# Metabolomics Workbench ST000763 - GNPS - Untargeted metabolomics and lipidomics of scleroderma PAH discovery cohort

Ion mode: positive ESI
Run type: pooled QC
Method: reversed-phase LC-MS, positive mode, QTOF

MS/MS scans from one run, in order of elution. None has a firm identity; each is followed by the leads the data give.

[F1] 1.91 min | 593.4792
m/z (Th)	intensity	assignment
81.0699	83	C6H9+
100.1120	143
101.1168	54
102.1275	65
104.1107	83
149.1329	44	C11H17+
229.0024	58
277.2180	173	C18H29O2+
278.2231	59
279.2289	197
280.2302	70
313.2564	42
389.3403	214	C26H45O2+
425.3304	61
435.1751	50
436.1775	168
437.1644	173
438.1723	412
448.3572	62
477.3011	78
492.3341	66
492.3576	99
493.2349	53
494.2410	145
510.3547	233
521.4388	109	C36H57O2+ (H8O4 lost)
533.2308	69
533.3447	583
535.3873	55
540.4355	83
548.2713	111
557.4562	391	C36H61O4+ (2 H2O lost)
558.4609	643	C36H62O4+•
575.4630	1000	C36H63O5+ (H2O lost)
576.3095	57
576.4681	340
Tentative composition C36H65O6+. (p = 0.80)

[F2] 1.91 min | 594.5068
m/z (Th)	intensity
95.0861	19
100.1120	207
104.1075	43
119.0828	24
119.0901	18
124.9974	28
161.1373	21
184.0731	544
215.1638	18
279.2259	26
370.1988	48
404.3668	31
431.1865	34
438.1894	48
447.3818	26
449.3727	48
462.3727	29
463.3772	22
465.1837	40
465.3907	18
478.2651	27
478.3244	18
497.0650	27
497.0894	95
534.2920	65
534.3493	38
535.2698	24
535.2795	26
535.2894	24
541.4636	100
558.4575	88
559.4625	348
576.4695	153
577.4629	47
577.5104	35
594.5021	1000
Fragments with one fitting formula: 104.1075 C5H14NO+, 100.1120 C6H14N+. Formula: undetermined. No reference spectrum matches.

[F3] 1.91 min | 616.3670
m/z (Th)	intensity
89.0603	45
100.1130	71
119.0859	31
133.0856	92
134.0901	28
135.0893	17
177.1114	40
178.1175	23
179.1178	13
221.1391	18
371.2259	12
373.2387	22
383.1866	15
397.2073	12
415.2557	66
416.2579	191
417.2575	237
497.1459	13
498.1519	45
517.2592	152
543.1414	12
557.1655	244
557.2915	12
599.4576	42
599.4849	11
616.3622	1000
Fragments with one fitting formula: 119.0859 C9H11+, 100.1130 C6H14N+, 89.0603 C4H9O2+. Formula: undetermined. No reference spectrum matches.

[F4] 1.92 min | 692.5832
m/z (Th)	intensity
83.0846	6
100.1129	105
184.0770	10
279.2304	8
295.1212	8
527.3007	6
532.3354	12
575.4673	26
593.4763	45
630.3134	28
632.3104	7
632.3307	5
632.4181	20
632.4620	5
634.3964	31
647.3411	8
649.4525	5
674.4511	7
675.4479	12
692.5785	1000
Fragments with one fitting formula: 100.1129 C6H14N+, 83.0846 C6H11+. Ranked ion formulas (unconfirmed): C42H78NO6+ (46% of fragment height). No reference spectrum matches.

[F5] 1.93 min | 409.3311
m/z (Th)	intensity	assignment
57.0725	26
71.0881	40
85.1022	35	C6H13+
133.0999	24
151.0746	95	C9H11O2+
163.0780	55
165.0914	103	C10H13O2+
177.0911	102	C11H13O2+
179.1061	65	C11H15O2+
181.0851	22	C10H13O3+
187.1117	28	C13H15O+
191.1066	50	C12H15O2+
195.1018	22	C11H15O3+
201.1729	18
205.1276	31
207.1380	23	C13H19O2+
215.1386	42
219.1353	18
223.1262	17
237.1509	49
247.1765	24
251.1628	63	C15H23O3+
261.1863	20
265.1819	46
279.0292	17
279.1989	52
293.2107	36	C18H29O3+
303.2340	19
307.2275	69	C19H31O3+
317.2494	20
321.2419	54	C20H33O3+ (C5H12O lost)
335.2542	34
349.2772	17
373.3141	57
391.3199	62	C25H43O3+ (H2O lost)
409.3316	1000	C25H45O4+ precursor
Tentative composition C25H45O4+. A better scan would help confirm this. (p = 0.78)

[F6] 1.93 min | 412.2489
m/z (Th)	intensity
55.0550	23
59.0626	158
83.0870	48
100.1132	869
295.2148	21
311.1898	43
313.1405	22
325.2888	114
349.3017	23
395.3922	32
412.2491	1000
Fragments with one fitting formula: 100.1132 C6H14N+. Ranked ion formulas (unconfirmed): C25H34NO4+ (44% of fragment height). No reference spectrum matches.

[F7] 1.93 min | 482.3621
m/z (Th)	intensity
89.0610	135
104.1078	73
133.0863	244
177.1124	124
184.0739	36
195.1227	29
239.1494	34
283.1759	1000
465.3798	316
Tentative composition C24H53NO6P+.

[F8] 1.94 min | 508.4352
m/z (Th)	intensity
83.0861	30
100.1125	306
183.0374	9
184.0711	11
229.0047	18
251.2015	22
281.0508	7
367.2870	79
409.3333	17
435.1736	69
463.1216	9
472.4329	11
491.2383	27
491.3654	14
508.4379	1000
Fragments with one fitting formula: 100.1125 C6H14N+, 83.0861 C6H11+. Ranked ion formulas (unconfirmed): C31H58NO4+ (45% of fragment height). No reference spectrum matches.

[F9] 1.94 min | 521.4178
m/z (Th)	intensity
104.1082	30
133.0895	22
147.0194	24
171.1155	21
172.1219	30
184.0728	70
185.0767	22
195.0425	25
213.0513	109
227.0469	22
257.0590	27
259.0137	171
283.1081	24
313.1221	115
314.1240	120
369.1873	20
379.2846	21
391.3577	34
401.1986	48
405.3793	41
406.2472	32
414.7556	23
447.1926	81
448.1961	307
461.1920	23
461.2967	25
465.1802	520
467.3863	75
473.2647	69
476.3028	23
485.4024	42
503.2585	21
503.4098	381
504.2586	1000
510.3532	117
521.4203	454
Tentative composition C32H57O5+. Some main peaks are unassigned, so the spectrum may be mixed.

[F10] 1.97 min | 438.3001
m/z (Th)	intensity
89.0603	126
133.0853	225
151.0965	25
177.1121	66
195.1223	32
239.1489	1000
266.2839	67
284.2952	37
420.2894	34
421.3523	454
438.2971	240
Tentative composition C21H45NO6P+.

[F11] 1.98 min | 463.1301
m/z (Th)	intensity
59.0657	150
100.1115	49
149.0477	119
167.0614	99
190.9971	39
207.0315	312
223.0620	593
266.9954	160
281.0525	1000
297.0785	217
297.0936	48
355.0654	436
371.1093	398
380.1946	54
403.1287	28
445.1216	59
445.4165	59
Reads as siloxane background ion. (p = 0.95)

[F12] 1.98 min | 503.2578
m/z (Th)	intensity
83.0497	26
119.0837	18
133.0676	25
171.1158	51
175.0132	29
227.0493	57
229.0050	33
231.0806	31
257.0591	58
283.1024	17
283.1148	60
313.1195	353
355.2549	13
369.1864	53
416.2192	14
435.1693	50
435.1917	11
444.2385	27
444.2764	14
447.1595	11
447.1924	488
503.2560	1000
Losses from the precursor: C4H8 to 447.1924. Fragments with one fitting formula: 83.0497 C5H7O+. Ranked ion formulas (unconfirmed): C27H39N2O5S+ (86% of fragment height). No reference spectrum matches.

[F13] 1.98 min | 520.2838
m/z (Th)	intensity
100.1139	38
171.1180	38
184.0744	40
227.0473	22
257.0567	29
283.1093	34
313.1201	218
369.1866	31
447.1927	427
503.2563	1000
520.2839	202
Losses from the precursor: NH3 to 503.2563. Ranked ion formulas (unconfirmed): C27H42N3O5S+ (85% of fragment height); C28H43NO6P+ (88% of fragment height); C30H38N3O5+ (85% of fragment height). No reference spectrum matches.

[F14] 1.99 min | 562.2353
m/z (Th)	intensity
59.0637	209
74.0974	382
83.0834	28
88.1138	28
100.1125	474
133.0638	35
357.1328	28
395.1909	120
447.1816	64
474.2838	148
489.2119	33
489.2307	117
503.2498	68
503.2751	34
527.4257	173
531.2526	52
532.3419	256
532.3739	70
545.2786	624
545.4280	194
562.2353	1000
Fragments with one fitting formula: 100.1125 C6H14N+, 74.0974 C4H12N+. Formula: undetermined. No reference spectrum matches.

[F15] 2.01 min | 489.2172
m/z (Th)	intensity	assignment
147.0194	126	C5H8O3P+
175.0153	27
241.0611	36
321.0285	447	C11H15O7P2+
377.0917	1000	C15H23O7P2+
433.1549	729	C19H31O7P2+ (C4H8 lost)
489.2164	741	C23H39O7P2+ precursor
Tentative composition C23H39O7P2+. Another ion of the same compound would help confirm this. (p = 0.80)

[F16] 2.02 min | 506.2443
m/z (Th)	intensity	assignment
147.0203	90	C5H8O3P+
175.0152	21
241.0626	25
279.1160	25
321.0285	357	C11H15O7P2+
335.1772	45	C19H28O3P+
377.0917	1000	C15H23O7P2+
433.1541	747	C19H31O7P2+ (C4H11N lost)
489.2172	929	C23H39O7P2+ (NH3 lost)
506.2445	278	C23H42NO7P2+ precursor
Ion C23H42NO7P2+, likely [M+NH4]+ of C23H38O7P2; structure open. (p = 0.81).
Chance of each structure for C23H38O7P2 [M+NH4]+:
0.18 CC(C)(C)c1cc(C(C)(C)C)c(OP2OCC3(CO2)COP(=O)(O)OC3)c(C(C)(C)C)c1 (in silico)
0.82 something else
